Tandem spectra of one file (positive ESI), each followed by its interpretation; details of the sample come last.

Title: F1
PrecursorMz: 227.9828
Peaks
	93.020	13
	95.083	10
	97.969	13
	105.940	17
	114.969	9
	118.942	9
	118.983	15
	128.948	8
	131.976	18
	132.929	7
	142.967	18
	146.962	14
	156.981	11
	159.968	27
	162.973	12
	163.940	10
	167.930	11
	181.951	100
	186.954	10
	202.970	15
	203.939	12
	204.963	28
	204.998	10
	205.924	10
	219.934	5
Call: Likely inorganic or metal-containing ion. This scan alone may not settle the call. tR 86 s.

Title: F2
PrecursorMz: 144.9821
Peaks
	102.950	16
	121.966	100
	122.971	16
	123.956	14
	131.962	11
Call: Tentative composition C2H7ClO3P+. Much of the strong signal is not assigned to this ion. tR 343 s.

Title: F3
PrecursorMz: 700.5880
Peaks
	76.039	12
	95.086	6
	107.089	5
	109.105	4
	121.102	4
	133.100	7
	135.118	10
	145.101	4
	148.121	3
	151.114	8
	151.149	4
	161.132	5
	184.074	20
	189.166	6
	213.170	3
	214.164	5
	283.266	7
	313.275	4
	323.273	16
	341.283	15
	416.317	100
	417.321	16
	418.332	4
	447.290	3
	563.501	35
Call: Likely formula C44H77NO5 ([M+H]+, ion C44H78NO5+). Likely class: Steroids and steroid derivatives. tR 431 s.
Chance of each structure for C44H77NO5 [M+H]+: CCCCCCCCCCCCCCCCCC(=O)OC1CCC2(C)C(CCC3C2CCC2(C)C(C(C)CCC(=O)NCC(=O)O)CCC32)C1 (0.38); other (0.62)

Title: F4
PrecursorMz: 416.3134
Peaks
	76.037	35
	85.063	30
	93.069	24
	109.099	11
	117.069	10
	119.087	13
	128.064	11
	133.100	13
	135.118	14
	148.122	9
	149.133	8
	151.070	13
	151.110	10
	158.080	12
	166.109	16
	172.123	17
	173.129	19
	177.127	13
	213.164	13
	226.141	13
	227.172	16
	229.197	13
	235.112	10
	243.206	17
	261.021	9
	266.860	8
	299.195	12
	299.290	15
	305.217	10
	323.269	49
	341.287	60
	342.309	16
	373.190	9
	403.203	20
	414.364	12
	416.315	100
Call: Tentative composition C26H42NO3+. This scan alone may not settle the call. Much of the strong signal is not assigned to this ion. tR 433 s.

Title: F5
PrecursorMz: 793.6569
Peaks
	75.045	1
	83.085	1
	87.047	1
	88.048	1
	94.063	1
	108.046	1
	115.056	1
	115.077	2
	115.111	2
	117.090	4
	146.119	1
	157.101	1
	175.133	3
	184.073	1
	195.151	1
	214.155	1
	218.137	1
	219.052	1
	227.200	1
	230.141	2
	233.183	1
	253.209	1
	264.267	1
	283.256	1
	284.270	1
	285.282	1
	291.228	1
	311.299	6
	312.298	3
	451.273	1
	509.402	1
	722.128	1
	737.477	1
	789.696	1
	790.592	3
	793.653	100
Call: Unknown. tR 505 s.

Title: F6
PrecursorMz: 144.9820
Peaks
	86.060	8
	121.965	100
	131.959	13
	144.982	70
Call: Tentative composition C2H7ClO3P+. Much of the strong signal is not assigned to this ion. tR 511 s.

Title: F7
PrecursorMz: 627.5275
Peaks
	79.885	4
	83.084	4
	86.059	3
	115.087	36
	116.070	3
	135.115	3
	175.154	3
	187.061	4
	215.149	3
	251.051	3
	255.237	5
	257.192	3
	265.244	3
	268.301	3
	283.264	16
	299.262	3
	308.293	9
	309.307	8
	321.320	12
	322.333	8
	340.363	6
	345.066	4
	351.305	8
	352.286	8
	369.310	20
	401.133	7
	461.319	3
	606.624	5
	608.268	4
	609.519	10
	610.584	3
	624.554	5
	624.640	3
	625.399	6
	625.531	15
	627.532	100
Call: Tentative formulas, best first: C36H71N2O6+, score 0.18. tR 526 s.

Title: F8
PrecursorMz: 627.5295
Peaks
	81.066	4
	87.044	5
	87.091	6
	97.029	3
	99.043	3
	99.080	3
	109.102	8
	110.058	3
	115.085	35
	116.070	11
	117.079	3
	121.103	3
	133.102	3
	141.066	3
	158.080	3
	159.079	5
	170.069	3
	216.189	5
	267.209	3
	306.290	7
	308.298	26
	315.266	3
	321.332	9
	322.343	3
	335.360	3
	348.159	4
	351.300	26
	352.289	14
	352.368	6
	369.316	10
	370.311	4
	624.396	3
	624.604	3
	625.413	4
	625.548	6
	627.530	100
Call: No confident match or formula. tR 560 s.

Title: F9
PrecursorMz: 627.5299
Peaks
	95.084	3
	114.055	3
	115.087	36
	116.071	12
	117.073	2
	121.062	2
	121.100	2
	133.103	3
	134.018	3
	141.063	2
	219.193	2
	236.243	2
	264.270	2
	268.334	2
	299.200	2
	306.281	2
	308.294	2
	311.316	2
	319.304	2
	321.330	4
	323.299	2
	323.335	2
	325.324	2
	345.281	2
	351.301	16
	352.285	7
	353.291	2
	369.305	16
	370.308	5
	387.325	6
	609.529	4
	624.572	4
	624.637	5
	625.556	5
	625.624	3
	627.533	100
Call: No confident match or formula. tR 597 s.

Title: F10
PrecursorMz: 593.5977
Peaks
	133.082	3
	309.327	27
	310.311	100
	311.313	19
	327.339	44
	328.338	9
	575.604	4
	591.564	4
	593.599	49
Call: Tentative composition C38H77N2O2+. This spectrum alone may not be enough to confirm it. tR 599 s.
Chance of each structure for C38H76N2O2 [M+H]+: CCCCCCCCCCCCCCCCCC(=O)NCCNC(=O)CCCCCCCCCCCCCCCCC (0.45); N-(2-aminoethyl)-N-octadecanoyloctadecanamide, CCCCCCCCCCCCCCCCCC(=O)N(CCN)C(=O)CCCCCCCCCCCCCCCCC (0.03); other (0.52)

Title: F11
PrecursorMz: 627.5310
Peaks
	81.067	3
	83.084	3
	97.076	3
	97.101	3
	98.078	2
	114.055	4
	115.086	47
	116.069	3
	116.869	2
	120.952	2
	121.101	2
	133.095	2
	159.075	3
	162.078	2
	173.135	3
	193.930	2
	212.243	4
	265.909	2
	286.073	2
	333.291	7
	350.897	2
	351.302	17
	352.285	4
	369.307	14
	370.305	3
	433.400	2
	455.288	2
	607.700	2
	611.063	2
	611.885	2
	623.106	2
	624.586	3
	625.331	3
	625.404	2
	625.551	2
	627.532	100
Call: Tentative composition C36H71N2O6+. tR 696 s.

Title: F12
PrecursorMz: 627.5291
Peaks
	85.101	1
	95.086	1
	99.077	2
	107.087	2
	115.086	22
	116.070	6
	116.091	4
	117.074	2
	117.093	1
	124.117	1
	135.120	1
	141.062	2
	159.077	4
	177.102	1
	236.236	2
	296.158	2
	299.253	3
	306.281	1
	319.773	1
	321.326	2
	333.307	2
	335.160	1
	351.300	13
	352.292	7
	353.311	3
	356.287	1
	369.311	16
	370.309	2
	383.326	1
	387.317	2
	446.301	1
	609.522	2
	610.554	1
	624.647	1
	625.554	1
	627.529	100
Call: Tentative composition C36H71N2O6+. tR 729 s.

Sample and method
Mass spectrometer: maXis
Study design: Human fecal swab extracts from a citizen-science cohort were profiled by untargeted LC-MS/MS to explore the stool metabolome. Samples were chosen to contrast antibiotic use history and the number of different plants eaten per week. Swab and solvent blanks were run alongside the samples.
Run type: blank
Project: AMG 500 09202016
Tags: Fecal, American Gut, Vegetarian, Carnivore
